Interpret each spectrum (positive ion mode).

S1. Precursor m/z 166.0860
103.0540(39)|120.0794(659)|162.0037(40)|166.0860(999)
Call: Tentative composition C9H12NO2+. This scan alone may not settle the call. Retention 47 s.

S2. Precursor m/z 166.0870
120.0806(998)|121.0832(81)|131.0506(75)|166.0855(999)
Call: Tentative composition C9H12NO2+. This scan alone may not settle the call. Estimated probability 0.58. Retention 48 s.
Assigned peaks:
166.0855 C9H12NO2+ precursor
120.0806 C8H10N+ (loss of CH2O2)
Candidates, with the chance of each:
Cinnamic acid, O=C(O)C=Cc1ccccc1 as [M+NH4]+: 0.28
Phenylalanine, NC(Cc1ccccc1)C(=O)O as [M+H]+: 0.04
other: 0.68

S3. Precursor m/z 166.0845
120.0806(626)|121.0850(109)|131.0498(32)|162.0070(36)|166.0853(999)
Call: Ion formula C9H12NO2+; adduct and structure open. Estimated probability 0.92. Retention 52 s.
Assigned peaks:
166.0853 C9H12NO2+ precursor
131.0498 C9H7O+ (loss of H2O + NH3)
120.0806 C8H10N+ (loss of CH2O2)
Candidates, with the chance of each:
Cinnamic acid, O=C(O)C=Cc1ccccc1 as [M+NH4]+: 0.30
Phenylalanine, NC(Cc1ccccc1)C(=O)O as [M+H]+: 0.08
other: 0.62

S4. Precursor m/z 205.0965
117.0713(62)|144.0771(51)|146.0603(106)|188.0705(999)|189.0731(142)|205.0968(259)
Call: Likely Tryptophan, NC(Cc1c[nH]c2ccccc12)C(=O)O (C11H12N2O2, [M+H]+). This scan alone may not settle the call. Estimated probability 0.72. Retention 108 s.
Assigned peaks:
205.0968 C11H13N2O2+ precursor
188.0705 C11H10NO2+ (loss of NH3)
146.0603 C9H8NO+ (loss of C2H5NO)
Candidates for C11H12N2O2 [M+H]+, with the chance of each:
Tryptophan, NC(Cc1c[nH]c2ccccc12)C(=O)O: 0.72
other: 0.28

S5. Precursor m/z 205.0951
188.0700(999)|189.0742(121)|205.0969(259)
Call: Likely Tryptophan, NC(Cc1c[nH]c2ccccc12)C(=O)O (C11H12N2O2, [M+H]+). Class: Indoles and derivatives. Estimated probability 0.78. Retention 109 s.
Assigned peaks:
205.0969 C11H13N2O2+ precursor
188.0700 C11H10NO2+ (loss of NH3)
Candidates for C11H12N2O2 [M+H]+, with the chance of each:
Tryptophan, NC(Cc1c[nH]c2ccccc12)C(=O)O: 0.78
other: 0.22

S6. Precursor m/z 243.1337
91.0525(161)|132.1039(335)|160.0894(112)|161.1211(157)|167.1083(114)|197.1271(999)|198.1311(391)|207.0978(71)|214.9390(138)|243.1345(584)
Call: Ion formula C11H19N2O4+; adduct and structure open. This scan alone may not settle the call. Retention 146 s.

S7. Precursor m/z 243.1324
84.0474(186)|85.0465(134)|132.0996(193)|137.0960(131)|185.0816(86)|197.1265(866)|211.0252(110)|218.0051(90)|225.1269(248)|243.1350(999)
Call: Ion C11H19N2O4+, likely [M+H]+ of C11H18N2O4; structure open. Retention 146 s.

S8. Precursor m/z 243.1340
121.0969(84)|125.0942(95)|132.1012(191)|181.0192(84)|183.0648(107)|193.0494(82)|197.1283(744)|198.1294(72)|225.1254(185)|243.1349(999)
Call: [M+H]+ of C11H18N2O4; a weak lead is Pyroglutamylleucine, CC(C)CC(NC(=O)C1CCC(=O)N1)C(=O)O or something close to it. Class: Carboxylic acids and derivatives. Estimated probability 0.51. Retention 152 s.
Assigned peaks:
243.1349 C11H19N2O4+ precursor
197.1283 C10H17N2O2+ (loss of CH2O2)
183.0648 C9H11O4+ (loss of C2H8N2)
132.1012 C6H14NO2+ (loss of C5H5NO2)
121.0969 C4H13N2O2+ (loss of C7H6O2)
Candidates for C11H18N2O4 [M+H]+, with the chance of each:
Pyroglutamylleucine, CC(C)CC(NC(=O)C1CCC(=O)N1)C(=O)O: 0.43
PyroglutamylIsoleucine, CCC(C)C(NC(=O)C1CCC(=O)N1)C(=O)O: 0.09
other: 0.48

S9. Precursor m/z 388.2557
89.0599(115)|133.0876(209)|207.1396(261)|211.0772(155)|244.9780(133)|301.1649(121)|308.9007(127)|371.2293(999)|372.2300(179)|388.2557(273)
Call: Likely CCOC(=O)N1CCCC(N2CCC(C(=O)NC3(C)CCC3)CC2)CC1 (C20H35N3O3, [M+Na]+). Estimated probability 0.77. Retention 157 s.
Assigned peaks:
388.2557 C20H35N3NaO3+ precursor
371.2293 C20H32N2NaO3+ (loss of NH3)
301.1649 C16H24NNaO3+•
Candidates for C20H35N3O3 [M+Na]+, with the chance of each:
CCOC(=O)N1CCCC(N2CCC(C(=O)NC3(C)CCC3)CC2)CC1: 0.77
other: 0.23

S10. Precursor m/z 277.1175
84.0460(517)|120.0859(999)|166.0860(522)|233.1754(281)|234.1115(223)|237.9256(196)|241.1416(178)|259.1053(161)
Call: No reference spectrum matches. No confident formula. Precursor loses HCl to 241.1416, HNCO to 234.1115. Retention 165 s.

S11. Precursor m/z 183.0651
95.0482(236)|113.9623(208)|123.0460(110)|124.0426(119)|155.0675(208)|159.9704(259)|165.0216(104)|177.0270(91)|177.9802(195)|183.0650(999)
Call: Ion formula C9H11O4+; adduct and structure open. Retention 166 s.

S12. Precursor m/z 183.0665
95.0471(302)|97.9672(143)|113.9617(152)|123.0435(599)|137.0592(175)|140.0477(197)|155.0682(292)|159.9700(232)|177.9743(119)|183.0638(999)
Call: Ion formula C9H11O4+; adduct and structure open. This scan alone may not settle the call. Retention 167 s.

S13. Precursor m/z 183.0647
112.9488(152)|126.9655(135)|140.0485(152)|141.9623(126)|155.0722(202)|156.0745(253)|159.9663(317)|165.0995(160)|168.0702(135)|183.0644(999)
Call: Ion formula C9H11O4+; adduct and structure open. This scan alone may not settle the call. Retention 167 s.

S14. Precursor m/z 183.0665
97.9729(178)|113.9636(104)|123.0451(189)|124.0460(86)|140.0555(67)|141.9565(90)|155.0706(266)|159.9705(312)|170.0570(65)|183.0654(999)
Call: Ion formula C9H11O4+; adduct and structure open. This scan alone may not settle the call. Retention 168 s.

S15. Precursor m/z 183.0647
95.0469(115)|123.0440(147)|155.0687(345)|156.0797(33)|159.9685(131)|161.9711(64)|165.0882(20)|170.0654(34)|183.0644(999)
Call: Ion formula C9H11O4+; adduct and structure open. This scan alone may not settle the call. Retention 169 s.

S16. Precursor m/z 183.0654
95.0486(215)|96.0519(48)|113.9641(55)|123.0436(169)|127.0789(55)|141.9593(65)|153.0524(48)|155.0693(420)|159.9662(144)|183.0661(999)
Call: [M+H]+ of C9H10O4; best candidate, uncertain: Syringaldehyde, COc1cc(C=O)cc(OC)c1O. This scan alone may not settle the call. Estimated probability 0.55. Retention 169 s.
Assigned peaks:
183.0661 C9H11O4+ precursor
155.0693 C8H11O3+ (loss of CO)
123.0436 C7H7O2+ (loss of C2H4O2)
95.0486 C6H7O+ (loss of C3H4O3)
Candidates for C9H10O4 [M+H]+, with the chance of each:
Syringaldehyde, COc1cc(C=O)cc(OC)c1O: 0.55
other: 0.45

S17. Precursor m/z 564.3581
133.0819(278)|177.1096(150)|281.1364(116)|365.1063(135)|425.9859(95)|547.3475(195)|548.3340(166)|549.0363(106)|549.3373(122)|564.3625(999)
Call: Ion formula C24H54NO13+; adduct and structure open. This scan alone may not settle the call. Retention 181 s.

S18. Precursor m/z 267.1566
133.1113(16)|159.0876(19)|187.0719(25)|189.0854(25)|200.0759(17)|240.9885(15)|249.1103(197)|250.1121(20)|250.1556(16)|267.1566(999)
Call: Tentative composition C15H23O4+. This scan alone may not settle the call. Retention 184 s.

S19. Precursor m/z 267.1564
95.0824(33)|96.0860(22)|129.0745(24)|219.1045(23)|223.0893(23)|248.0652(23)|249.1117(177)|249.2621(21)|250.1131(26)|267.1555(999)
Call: Tentative composition C13H24NaO4+. This scan alone may not settle the call. Retention 185 s.

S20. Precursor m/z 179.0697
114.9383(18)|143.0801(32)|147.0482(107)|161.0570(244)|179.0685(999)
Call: Tentative composition C10H11O3+. Retention 192 s.

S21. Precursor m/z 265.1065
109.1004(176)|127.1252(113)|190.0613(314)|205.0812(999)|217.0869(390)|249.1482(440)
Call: Ion formula C14H17O5+; adduct and structure open. This scan alone may not settle the call. Retention 192 s.

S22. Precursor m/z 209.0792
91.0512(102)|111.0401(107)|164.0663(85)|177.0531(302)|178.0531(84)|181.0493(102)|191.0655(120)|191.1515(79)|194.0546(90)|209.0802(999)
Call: Tentative composition C11H13O4+. Retention 193 s.

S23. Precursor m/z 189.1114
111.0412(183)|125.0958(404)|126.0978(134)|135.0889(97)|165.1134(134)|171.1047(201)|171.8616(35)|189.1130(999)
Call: Ion C9H17O4+, likely [M+H]+ of C9H16O4; structure open. Retention 195 s.

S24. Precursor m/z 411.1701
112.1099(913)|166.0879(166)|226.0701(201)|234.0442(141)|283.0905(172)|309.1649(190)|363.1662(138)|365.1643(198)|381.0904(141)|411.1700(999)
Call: Tentative composition C17H32ClN2O5S+. Retention 203 s.

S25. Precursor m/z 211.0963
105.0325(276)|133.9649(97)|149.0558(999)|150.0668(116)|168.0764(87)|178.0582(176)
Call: Ion formula C11H15O4+; adduct and structure open. This scan alone may not settle the call. Some main peaks are unassigned, so the spectrum may be mixed. Retention 204 s.

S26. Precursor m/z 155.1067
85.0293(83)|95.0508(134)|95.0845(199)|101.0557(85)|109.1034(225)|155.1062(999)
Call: Ion C9H15O2+, likely [M+H]+ of C9H14O2; structure open. Retention 220 s.

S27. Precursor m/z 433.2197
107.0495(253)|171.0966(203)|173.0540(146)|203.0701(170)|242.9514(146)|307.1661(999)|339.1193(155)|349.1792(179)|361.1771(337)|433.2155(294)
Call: Tentative composition C24H33O7+. This scan alone may not settle the call. Some main peaks are unassigned, so the spectrum may be mixed. Retention 225 s.

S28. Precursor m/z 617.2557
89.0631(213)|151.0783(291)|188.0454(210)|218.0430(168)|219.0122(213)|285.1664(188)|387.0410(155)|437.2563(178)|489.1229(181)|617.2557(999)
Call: Tentative composition C30H42NaO12+. This scan alone may not settle the call. Retention 226 s.

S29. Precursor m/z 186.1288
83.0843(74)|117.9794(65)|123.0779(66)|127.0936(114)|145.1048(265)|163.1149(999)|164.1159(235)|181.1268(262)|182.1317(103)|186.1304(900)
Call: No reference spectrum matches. No confident formula. Small ions: 83.0843 C6H11+. Retention 233 s.

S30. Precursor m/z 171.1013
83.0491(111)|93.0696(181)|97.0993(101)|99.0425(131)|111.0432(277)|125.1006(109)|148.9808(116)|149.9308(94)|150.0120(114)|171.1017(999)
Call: Ion C9H15O3+, likely [M+H]+ of C9H14O3; structure open. Retention 248 s.

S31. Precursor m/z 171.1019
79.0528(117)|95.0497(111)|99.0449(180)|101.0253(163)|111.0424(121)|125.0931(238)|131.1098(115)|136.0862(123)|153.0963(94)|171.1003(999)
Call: Ion C9H15O3+, likely [M+H]+ of C9H14O3; structure open. Retention 250 s.

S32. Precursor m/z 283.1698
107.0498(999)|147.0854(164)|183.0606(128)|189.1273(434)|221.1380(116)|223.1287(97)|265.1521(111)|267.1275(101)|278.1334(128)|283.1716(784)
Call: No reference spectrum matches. Candidate ion formulas, none certain: C19H23O2+ (score 0.34, explains 31%). Small ions: 107.0498 C7H7O+. Retention 268 s.

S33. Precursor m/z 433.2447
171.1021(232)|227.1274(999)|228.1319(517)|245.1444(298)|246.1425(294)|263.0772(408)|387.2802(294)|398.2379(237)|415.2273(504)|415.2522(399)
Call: Ion formula C21H37O9+; adduct and structure open. This scan alone may not settle the call. Some main peaks are unassigned, so the spectrum may be mixed. Retention 268 s.

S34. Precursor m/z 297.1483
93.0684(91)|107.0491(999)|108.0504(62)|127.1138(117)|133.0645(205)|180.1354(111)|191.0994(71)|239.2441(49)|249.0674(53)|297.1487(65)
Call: Ion C19H21O3+, likely [M+H]+ of C19H20O3; structure open. This scan alone may not settle the call. Estimated probability 0.80. Retention 271 s.
Assigned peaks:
297.1487 C19H21O3+ precursor
133.0645 C9H9O+ (loss of C10H12O2)
107.0491 C7H7O+ (loss of C12H14O2)
Candidates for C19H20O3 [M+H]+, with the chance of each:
Platyphyllenone, O=C(C=CCCc1ccc(O)cc1)CCc1ccc(O)cc1: 0.29
other: 0.71

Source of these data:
MS platform: maXis
Run type: blank
Data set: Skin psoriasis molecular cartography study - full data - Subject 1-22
